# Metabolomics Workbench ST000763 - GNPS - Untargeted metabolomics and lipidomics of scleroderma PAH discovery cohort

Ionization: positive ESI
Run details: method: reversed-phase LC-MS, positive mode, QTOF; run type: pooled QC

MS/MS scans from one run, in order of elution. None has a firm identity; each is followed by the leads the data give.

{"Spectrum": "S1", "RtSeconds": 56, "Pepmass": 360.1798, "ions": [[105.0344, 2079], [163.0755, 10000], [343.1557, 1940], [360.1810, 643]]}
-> [M+NH4]+ of C20H22O5; a weak lead is Di(propylene glycol) dibenzoate, CC(COCC(C)OC(=O)c1ccccc1)OC(=O)c1ccccc1 or something close to it. Estimated probability 0.58.
Peak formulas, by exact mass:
- 105.0344 C7H5O+
- 163.0755 C10H11O2+
- 343.1557 C20H23O5+ loss of NH3
- 360.1810 precursor
Candidates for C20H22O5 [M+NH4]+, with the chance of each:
- Di(propylene glycol) dibenzoate, CC(COCC(C)OC(=O)c1ccccc1)OC(=O)c1ccccc1, p=40%
- 3-(3-benzoyloxypropoxy)propyl benzoate, O=C(OCCCOCCCOC(=O)c1ccccc1)c1ccccc1, p=8%
- 2-(2-benzoyloxypropoxy)propyl benzoate, CC(COC(=O)c1ccccc1)OCC(C)OC(=O)c1ccccc1, p=4%
- 2-(1-benzoyloxypropan-2-yloxy)propyl benzoate, CC(COC(=O)c1ccccc1)OC(C)COC(=O)c1ccccc1, p=3%
- not listed, p=45%

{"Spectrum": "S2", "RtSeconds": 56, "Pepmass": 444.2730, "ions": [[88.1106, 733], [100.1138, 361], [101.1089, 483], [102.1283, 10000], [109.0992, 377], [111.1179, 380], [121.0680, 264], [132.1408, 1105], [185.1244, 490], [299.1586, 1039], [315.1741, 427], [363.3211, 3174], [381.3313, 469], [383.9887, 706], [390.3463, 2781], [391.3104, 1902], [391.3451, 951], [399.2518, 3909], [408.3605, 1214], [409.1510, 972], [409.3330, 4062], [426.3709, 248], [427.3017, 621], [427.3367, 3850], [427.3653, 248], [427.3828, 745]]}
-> Neutral losses: CH3NO to 399.2518. Small ions: 102.1283 C6H16N+.

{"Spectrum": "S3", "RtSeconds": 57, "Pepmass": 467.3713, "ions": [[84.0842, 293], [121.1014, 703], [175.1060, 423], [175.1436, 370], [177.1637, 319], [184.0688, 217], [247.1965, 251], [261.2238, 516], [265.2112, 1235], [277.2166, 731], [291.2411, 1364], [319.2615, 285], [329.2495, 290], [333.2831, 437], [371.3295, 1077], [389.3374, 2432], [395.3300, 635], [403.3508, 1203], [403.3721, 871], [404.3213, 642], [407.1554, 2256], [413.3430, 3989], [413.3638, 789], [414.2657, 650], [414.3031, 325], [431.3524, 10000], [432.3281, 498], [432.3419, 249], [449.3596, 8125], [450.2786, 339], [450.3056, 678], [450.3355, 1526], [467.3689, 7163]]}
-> Neutral losses: 2 H2O to 431.3524, 3 H2O to 413.3430. Small ions: 121.1014 C9H13+.

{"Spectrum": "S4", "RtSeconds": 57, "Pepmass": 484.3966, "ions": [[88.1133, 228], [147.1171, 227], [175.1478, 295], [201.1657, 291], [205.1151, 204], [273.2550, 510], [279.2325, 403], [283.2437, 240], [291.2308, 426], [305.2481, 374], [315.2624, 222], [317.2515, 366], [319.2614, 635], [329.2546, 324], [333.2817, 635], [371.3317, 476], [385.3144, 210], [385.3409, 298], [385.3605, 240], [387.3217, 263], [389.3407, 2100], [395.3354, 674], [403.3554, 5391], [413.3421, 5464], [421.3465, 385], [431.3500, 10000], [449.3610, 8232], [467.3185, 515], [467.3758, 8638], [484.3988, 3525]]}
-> Tentative composition C28H54NO5+. Estimated probability 0.69.
Peak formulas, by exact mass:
- 279.2325 C18H31O2+
- 371.3317 C26H43O+
- 389.3407 C26H45O2+ loss of C2H9NO3
- 403.3554 C27H47O2+ loss of CH7NO3
- 413.3421 C28H45O2+ loss of H9NO3
- 431.3500 C28H47O3+ loss of 2 H2O + NH3
- 449.3610 C28H49O4+ loss of H2O + NH3
- 467.3758 C28H51O5+ loss of NH3
- 484.3988 precursor

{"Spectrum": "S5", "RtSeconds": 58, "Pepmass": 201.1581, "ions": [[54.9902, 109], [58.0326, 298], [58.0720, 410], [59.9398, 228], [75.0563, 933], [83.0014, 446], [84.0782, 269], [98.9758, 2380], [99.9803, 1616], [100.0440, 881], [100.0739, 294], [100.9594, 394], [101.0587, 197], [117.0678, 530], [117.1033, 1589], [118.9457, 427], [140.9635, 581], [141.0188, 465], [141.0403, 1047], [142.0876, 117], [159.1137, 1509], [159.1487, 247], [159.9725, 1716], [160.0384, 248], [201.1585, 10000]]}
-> Neutral losses: C2H2O to 159.1487.

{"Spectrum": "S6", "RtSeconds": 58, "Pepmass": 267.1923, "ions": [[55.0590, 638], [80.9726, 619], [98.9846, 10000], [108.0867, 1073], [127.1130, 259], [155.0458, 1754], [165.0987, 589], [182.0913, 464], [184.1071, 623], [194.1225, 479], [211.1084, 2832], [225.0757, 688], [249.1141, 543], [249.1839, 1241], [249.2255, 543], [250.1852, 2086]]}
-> Tentative formulas, best first: C14H28NaO3+ (score 0.09, explains 34%).

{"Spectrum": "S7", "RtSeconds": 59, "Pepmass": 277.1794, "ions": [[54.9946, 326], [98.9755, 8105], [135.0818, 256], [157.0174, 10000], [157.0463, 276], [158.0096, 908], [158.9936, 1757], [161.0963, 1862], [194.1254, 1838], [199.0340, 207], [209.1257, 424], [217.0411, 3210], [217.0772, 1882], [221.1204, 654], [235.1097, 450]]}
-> Likely calcium adduct ion: CaC11H29N2O3+. Estimated probability 0.70.

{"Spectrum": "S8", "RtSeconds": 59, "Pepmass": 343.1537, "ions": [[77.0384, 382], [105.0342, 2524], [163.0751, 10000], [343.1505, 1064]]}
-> Tentatively Di(propylene glycol) dibenzoate, CC(COCC(C)OC(=O)c1ccccc1)OC(=O)c1ccccc1 (C20H22O5, [M+H]+). Estimated probability 0.69.
Peak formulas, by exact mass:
- 105.0342 C7H5O+
- 163.0751 C10H11O2+
- 343.1505 precursor
Candidates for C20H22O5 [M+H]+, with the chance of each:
- Di(propylene glycol) dibenzoate, CC(COCC(C)OC(=O)c1ccccc1)OC(=O)c1ccccc1, p=69%
- 2-(2-benzoyloxypropoxy)propyl benzoate, CC(COC(=O)c1ccccc1)OCC(C)OC(=O)c1ccccc1, p=9%
- 3-(3-benzoyloxypropoxy)propyl benzoate, O=C(OCCCOCCCOC(=O)c1ccccc1)c1ccccc1, p=8%
- 2-(1-benzoyloxypropan-2-yloxy)propyl benzoate, CC(COC(=O)c1ccccc1)OC(C)COC(=O)c1ccccc1, p=8%
- not listed, p=6%

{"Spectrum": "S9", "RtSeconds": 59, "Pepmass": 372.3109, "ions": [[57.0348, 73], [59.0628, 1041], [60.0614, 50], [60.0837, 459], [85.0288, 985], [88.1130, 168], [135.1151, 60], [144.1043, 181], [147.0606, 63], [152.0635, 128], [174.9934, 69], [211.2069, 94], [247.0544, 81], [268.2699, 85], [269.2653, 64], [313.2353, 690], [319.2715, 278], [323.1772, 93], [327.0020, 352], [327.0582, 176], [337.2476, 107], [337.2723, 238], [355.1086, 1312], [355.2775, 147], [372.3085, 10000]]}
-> Composition C21H42NO4+; not identified further.

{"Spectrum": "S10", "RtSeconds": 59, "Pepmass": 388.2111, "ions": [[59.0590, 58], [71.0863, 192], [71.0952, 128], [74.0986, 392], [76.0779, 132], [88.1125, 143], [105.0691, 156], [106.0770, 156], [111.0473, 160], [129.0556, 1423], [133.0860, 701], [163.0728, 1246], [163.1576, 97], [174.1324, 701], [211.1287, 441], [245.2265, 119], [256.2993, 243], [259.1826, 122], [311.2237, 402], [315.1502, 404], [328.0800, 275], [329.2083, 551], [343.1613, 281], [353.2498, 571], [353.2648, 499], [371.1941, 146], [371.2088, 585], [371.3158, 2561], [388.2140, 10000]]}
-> Small ions: 129.0556 C6H9O3+, 105.0691 C8H9+, 88.1125 C5H14N+, 71.0863 C5H11+.

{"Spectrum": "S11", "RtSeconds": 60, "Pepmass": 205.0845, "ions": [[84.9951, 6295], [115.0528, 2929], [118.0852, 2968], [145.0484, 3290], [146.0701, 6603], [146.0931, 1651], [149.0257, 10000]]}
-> Composition C12H13O3+; not identified further. A better scan would help confirm this.

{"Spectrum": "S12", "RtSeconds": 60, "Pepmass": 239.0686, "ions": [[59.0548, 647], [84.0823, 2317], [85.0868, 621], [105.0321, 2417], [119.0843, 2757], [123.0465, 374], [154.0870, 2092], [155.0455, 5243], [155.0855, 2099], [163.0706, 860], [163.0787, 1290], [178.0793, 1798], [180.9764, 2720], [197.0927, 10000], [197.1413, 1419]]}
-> Small ions: 155.0855 C12H11+.

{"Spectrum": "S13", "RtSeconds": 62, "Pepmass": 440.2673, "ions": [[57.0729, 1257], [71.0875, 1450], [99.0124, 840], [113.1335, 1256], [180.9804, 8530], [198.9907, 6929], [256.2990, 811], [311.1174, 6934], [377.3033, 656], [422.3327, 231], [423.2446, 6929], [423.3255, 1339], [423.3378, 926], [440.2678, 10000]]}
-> [M+NH4]+ of C20H38O7S, probably Docusate, CCCCC(CC)COC(=O)CC(C(=O)OCC(CC)CCCC)S(=O)(=O)O. Estimated probability 0.77.
Peak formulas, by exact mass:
- 113.1335 C8H17+ from *CC(CC)CCCC
- 180.9804 C4H5O6S+
- 198.9907 C4H7O7S+
- 256.2990 C17H38N+
- 311.1174 C12H23O7S+
- 440.2678 precursor
Candidates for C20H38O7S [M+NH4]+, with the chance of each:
- Docusate, CCCCC(CC)COC(=O)CC(C(=O)OCC(CC)CCCC)S(=O)(=O)O, p=77%
- 1,4-dioctoxy-1,4-dioxobutane-2-sulfonic acid, CCCCCCCCOC(=O)CC(C(=O)OCCCCCCCC)S(=O)(=O)O, p=4%
- not listed, p=19%

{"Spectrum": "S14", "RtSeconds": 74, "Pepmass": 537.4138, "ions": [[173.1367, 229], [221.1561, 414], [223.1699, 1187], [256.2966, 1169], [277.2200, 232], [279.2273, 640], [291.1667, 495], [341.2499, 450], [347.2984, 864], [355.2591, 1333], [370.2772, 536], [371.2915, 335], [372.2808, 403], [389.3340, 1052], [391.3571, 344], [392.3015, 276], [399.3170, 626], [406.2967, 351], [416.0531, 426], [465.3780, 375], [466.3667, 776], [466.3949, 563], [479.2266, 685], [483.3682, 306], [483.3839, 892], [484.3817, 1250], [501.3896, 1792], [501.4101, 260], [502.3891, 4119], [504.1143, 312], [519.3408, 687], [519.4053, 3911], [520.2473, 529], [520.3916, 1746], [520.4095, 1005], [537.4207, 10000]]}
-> Neutral losses: H2O to 519.4053, 3 H2O to 483.3839.

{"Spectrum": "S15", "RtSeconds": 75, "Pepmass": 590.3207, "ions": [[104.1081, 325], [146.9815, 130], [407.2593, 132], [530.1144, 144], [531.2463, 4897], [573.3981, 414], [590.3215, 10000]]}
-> Likely the lipid LPC 22:6 (C30H50NO7P, [M+Na]+). Estimated probability 0.74.
Peak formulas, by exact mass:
- 104.1081 C5H14NO+
- 531.2463 C27H41NaO7P+ loss of C3H9N
- 590.3215 precursor

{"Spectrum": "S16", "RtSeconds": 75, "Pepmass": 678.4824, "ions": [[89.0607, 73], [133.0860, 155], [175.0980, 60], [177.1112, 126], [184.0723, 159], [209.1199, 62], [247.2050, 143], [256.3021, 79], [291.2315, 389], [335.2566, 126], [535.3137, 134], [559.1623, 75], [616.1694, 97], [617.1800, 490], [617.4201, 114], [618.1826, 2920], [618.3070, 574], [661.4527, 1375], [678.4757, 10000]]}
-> Tentative composition C35H68NO11+.
